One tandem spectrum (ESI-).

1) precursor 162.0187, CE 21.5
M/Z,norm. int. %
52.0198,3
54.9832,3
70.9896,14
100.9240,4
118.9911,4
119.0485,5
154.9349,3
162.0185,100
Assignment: Reads as inorganic or metal-containing ion. A better scan would help confirm this. Confidence 0.78. RT = 29.7 min

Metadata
Source: Solanum lycopersicum
Instrument: Thermo Q Exactive Plus Orbitrap
Sample: material: roots; treatment: hypoxia (48 h waterlogging); extract: isopropanol/chloroform/methanol lipid extraction; method: C30 reversed phase, negative mode; strain: Moneymaker; chromatography: Reversed phase; Thermo Accucore C30 (150 x 2.1mm,2.6um)
Dataset: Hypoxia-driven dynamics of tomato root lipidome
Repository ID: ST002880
